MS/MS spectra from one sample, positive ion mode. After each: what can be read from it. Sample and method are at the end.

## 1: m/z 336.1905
299.2240 13
282.1833 5
258.1482 5 C16H20NO2+
252.2238 6
242.1373 7 C12H20NO4+
223.1610 7
219.0353 5
214.1316 9 C13H16N3+
194.9987 6
190.1330 7 C11H16N3+
183.1475 7 C10H19N2O+
175.0879 6
171.0611 5
166.0852 8 C9H12NO2+
157.0624 6
155.0813 6 C7H11N2O2+
144.1222 10
143.1225 9
127.0608 6
125.0677 6
121.0886 14
120.0815 100 C8H10N+
111.1137 8
110.0816 5
103.0590 15
89.0295 5
87.1043 5
86.1007 23
Identity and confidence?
Ion C17H26N3O4+, likely [M+H]+ of C17H25N3O4; structure open. It comes off at 3.7 min.
Ranked candidates for C17H25N3O4 [M+H]+: Gly-Leu-Phe, CC(C)CC(NC(=O)CN)C(=O)NC(Cc1ccccc1)C(=O)O: 31% | Leu-Gly-Phe, CC(C)CC(N)C(=O)NCC(=O)NC(Cc1ccccc1)C(=O)O: 7% | Phe-Gly-Leu, CC(C)CC(NC(=O)CNC(=O)C(N)Cc1ccccc1)C(=O)O: 6% | Leu-Phe-Gly, CC(C)CC(N)C(=O)NC(Cc1ccccc1)C(=O)NCC(=O)O: 4% | not listed: 52%

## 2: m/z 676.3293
676.3237 15 precursor
673.3066 12
545.3080 13
447.2257 12
431.2124 33 C18H31N4O8+
423.1831 14
415.2085 14
414.2018 30 C22H28N3O5+
413.2159 12
344.1836 13
319.1367 17
318.1289 21
301.1179 13
300.1180 54
279.1132 14 C17H15N2O2+
263.1367 100
251.1202 13
242.1512 13
231.1021 15 C14H15O3+
230.0734 14
216.0964 13 C8H14N3O4+
215.1380 15 C10H19N2O3+
189.0875 11
166.0857 12 C9H12NO2+
157.1347 38
143.1252 11
136.0758 14 C8H10NO+
120.0821 18
Which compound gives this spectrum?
Ion C31H46N7O10+, likely [M+H]+ of C31H45N7O10; structure open. Likely class: Peptidomimetics. A better scan would help confirm this. It comes off at 3.7 min.

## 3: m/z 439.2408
407.2655 9
390.1753 15
373.1495 12
372.1635 6
328.1238 7
262.1190 7
260.1964 17
243.1088 14
242.1830 6
234.1221 16
229.1144 8
226.0783 8
225.0971 9 C8H17O7+
215.1403 17
202.1264 15
201.1222 100 C9H17N2O3+
198.0890 6
193.0993 11 C15H13+
184.0967 8 C9H14NO3+
183.1132 15 C9H15N2O2+
156.1043 7
147.1137 8 C6H15N2O2+
141.1046 9
136.0777 16
130.0873 11
129.1033 13
120.0825 31
86.0997 7
Annotation?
Tentative composition C22H35N2O7+. A better scan would help confirm this. It comes off at 3.7 min.

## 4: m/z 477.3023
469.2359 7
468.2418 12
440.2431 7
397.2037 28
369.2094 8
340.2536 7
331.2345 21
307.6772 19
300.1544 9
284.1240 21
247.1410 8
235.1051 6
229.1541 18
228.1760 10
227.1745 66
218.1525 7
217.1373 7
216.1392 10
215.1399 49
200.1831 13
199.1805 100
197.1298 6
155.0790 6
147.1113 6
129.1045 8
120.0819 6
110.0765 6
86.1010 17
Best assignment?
Low-mass fragments fit 147.1113 C6H15N2O2+. It comes off at 3.7 min.

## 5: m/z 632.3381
632.3397 15 precursor
456.2408 5
446.2618 9
342.2029 8
315.1667 18 C13H23N4O5+
312.1720 5
300.1674 23
297.1550 6
295.1660 5
283.1405 5 C12H19N4O4+
273.1742 21
272.1752 100 C16H22N3O+
265.1175 5
255.1483 21 C16H19N2O+
227.1521 12 C15H19N2+
219.1364 9
213.1589 8 C11H21N2O2+
202.0813 6 C7H12N3O4+
201.1209 6
200.1413 15 C14H18N+
187.0848 18
185.1631 7
173.1291 10 C8H17N2O2+
170.0599 11 C11H8NO+
159.0925 29 C10H11N2+
136.0752 7 C8H10NO+
132.1015 5 C6H14NO2+
86.1007 10
Identity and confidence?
Tentative composition C30H46N7O8+. A better scan would help confirm this. It comes off at 3.8 min.

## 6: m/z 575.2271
392.2064 27
345.1003 29
325.1873 31
279.1317 30
240.0985 94
231.1725 38
231.0566 24
226.1228 21
223.0670 21 C5H11N4O6+
217.1264 21 C11H21O2S+
212.1016 67 C9H14N3O3+
205.0965 100 C11H13N2O2+
201.1256 23
195.0766 36 C9H11N2O3+
189.0775 19
188.0717 50
187.1431 18 C9H19N2O2+
187.0843 18
185.0547 19 C7H9N2O4+
169.0957 18 C8H13N2O2+
167.0821 20 C8H11N2O2+
159.0929 70
156.0759 18 C6H10N3O2+
130.0669 28 C6H12NS+
129.1032 28 C6H13N2O+
120.0826 73 C5H14NS+
118.0870 18 C5H12NO2+
104.0579 56
What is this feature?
Ion C26H35N6O7S+, likely [M+H]+ of C26H34N6O7S; structure open. Likely class: Polypeptides. A better scan would help confirm this. It comes off at 3.8 min.
Ranked candidates for C26H34N6O7S [M+H]+: CSCCC(NC(=O)C(CCC(N)=O)NC(=O)C1CCC(=O)N1)C(=O)NC(Cc1c[nH]c2ccccc12)C(=O)O (in silico): 20% | not listed: 80%

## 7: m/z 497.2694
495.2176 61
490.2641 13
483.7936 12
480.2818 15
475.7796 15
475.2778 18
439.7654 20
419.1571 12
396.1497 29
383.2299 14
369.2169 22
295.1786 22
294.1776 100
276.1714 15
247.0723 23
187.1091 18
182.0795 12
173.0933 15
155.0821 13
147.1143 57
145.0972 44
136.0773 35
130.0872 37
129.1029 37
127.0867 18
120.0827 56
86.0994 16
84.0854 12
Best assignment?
Low-mass fragments fit 130.0872 C6H12NO2+, 129.1029 C6H13N2O+. It comes off at 3.9 min.

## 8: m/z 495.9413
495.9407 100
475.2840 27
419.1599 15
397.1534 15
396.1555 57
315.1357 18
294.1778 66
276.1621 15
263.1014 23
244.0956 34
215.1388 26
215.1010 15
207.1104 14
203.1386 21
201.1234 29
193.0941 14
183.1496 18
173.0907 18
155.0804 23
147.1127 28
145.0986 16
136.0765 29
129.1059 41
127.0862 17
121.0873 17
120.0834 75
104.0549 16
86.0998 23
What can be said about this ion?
Low-mass fragments fit 136.0765 C8H10NO+. It comes off at 3.9 min.

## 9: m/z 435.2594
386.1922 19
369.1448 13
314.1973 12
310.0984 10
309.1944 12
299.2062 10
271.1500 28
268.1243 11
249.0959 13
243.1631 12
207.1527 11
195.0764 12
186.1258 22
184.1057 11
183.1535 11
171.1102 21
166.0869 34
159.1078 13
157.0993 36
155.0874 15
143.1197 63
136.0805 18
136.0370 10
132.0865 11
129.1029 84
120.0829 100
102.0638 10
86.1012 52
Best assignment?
Tentative composition C22H35N4O5+. A better scan would help confirm this. Some main peaks are unassigned, so the spectrum may be mixed. It comes off at 3.9 min.

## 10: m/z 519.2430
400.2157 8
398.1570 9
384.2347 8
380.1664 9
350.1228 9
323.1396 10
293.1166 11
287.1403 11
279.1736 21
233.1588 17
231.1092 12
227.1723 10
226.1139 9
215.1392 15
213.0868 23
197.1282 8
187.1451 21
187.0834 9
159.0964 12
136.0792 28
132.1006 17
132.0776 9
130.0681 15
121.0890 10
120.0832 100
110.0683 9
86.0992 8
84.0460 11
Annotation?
Tentative composition C25H35N4O8+. It comes off at 4.0 min.

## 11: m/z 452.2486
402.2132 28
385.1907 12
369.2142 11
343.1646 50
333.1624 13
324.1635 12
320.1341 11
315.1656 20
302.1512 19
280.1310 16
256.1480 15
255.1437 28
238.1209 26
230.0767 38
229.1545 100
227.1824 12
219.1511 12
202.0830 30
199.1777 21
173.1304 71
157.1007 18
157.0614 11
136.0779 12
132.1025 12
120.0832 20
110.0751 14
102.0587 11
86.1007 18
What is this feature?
Tentative composition C20H38NO10+. The call may need more than this one scan. Some main peaks are unassigned, so the spectrum may be mixed. It comes off at 4.0 min.

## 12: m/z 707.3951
707.3861 12
576.3000 17 C28H42N5O8+
548.3074 14
531.2778 14
477.2291 13 C18H33N6O9+
424.2067 20 C20H30N3O7+
414.2389 14 C23H32N3O4+
413.2389 71
406.1938 34
385.2417 20
370.1939 12
334.1775 11
300.1543 12 C13H22N3O5+
295.1646 61
293.1118 24
285.1985 18
284.1950 100 C14H26N3O3+
265.1187 21
247.1064 12 C13H15N2O3+
243.1331 73
239.1786 15 C18H23+
215.1366 25
172.1178 12
171.1146 71
159.0932 26
143.1186 24 C7H15N2O+
136.0766 39 C8H10NO+
120.0846 14
Identity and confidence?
Tentatively CC(C)CC(N)C(=O)NC(C(=O)NC(CCC(=O)O)C(=O)NC(C)C(=O)NC(CC(C)C)C(=O)NC(Cc1ccc(O)cc1)C(=O)O)C(C)C or a related isomer (C34H54N6O10, [M+H]+). It comes off at 4.0 min.

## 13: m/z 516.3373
498.3273 12 C24H44N5O6+
435.9605 7
385.2461 9
367.2267 9
328.2230 22 C16H30N3O4+
284.1933 30 C9H26N5O5+
254.1527 9 C17H20NO+
240.1722 10 C17H22N+
233.1486 64 C10H21N2O4+
229.1445 6
215.1390 68 C10H19N2O3+
199.1454 9
197.1298 18
187.1436 33 C9H19N2O2+
187.0838 6
171.1138 40
169.1364 7
152.1118 8
143.1201 100
142.1249 22
132.1039 16
130.0656 6 C9H8N+
129.1030 9 C6H13N2O+
127.0922 7
120.0845 9
110.0729 8
102.0576 8
86.1013 17
What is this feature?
Ion C24H46N5O7+, likely [M+H]+ of C24H45N5O7; structure open. Likely class: Carboxylic acids and derivatives. It comes off at 4.0 min.

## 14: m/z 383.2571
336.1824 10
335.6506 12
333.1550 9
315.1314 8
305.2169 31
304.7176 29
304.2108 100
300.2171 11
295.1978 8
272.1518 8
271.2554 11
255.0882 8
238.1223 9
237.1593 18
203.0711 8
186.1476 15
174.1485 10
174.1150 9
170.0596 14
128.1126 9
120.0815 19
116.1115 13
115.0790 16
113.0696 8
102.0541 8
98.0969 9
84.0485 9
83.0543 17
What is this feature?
Low-mass fragments fit 120.0815 C8H10N+, 102.0541 C4H8NO2+, 98.0969 C6H12N+. It comes off at 4.1 min.

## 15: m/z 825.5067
825.5015 19 precursor
748.4059 4
737.4591 7 C35H61N8O9+
736.4469 4 C37H62N5O10+
653.8287 3
623.3818 14
610.2138 3
600.3443 4 C29H50N3O10+
599.3369 15
583.3345 3
510.2842 4
494.3374 6 C30H44N3O3+
487.2588 21
486.2524 100
479.2218 3
438.2680 4
397.2052 19
369.2180 4
301.1505 4
300.1629 5
284.1215 17
203.1040 4
178.0993 3
172.1109 4
136.0778 5
120.0848 7
86.0981 3
Identity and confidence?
Tentative composition C39H69N8O11+. It comes off at 4.1 min.

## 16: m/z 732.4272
732.4340 16 precursor
597.3366 10
569.3349 10
563.3329 12
562.3199 33
484.2569 9 C25H34N5O5+
427.2358 14
417.2536 17
416.2567 30
415.2556 100
318.1813 20 C17H24N3O3+
314.1485 10 C17H20N3O3+
300.1628 9
298.1757 24
280.1655 22 C14H22N3O3+
268.1661 10
263.1457 11 C8H19N6O4+
247.1437 9 C14H19N2O2+
231.1723 11
201.1218 19 C9H17N2O3+
185.0895 21
183.1164 10 C14H15+
173.1336 13
171.1118 23 C8H15N2O2+
167.0830 11
143.1214 8
136.0784 14
120.0837 17
Best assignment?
Ion C36H58N7O9+, likely [M+H]+ of C36H57N7O9; structure open. A better scan would help confirm this. It comes off at 4.1 min.

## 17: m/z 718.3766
716.4094 21
715.4427 12
714.4508 12
711.8661 12
669.6288 12
629.8400 18
599.8218 15
587.3264 15
586.2930 13
579.3125 13
515.7720 12
416.1795 18
366.1321 13
330.1862 15
329.1795 24
284.1339 14
283.1343 30
263.1393 100 C14H19N2O3+
233.1611 19 C9H21N4O3+
229.1526 21
229.1200 14
228.1339 32 C10H18N3O3+
219.1044 12
201.1409 20
200.1380 18 C9H18N3O2+
182.0813 22 C9H12NO3+
143.0435 17
136.0747 18 C8H10NO+
Best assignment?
Ion C34H52N7O10+, likely [M+H]+ of C34H51N7O10; structure open. A better scan would help confirm this. It comes off at 4.1 min.

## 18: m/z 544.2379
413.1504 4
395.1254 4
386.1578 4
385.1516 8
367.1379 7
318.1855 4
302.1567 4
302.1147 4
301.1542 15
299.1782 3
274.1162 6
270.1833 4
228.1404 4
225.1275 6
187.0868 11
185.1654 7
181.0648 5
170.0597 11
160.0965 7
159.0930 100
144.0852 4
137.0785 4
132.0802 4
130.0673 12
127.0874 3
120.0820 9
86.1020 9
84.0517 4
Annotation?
Ion C26H34N5O8+, likely [M+H]+ of C26H33N5O8; structure open. It comes off at 4.1 min.

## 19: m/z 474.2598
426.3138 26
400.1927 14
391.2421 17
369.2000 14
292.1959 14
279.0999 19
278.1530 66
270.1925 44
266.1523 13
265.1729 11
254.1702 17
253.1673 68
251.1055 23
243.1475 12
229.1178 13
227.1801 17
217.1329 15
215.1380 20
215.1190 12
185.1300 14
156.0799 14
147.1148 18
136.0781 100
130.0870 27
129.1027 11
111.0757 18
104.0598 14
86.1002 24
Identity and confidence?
Low-mass fragments fit 130.0870 C6H12NO2+, 129.1027 C6H13N2O+. It comes off at 4.2 min.

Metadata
Organism: Homo sapiens
Mass spectrometer: maXis
Study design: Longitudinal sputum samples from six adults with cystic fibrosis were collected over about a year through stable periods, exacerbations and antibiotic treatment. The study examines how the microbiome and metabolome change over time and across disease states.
Material: sputum
Method: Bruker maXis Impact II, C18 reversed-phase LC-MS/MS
Clinical group: cystic fibrosis
Extract: ethyl acetate and methanol
Data set: Longitudinal CF Sputum Samples
MassIVE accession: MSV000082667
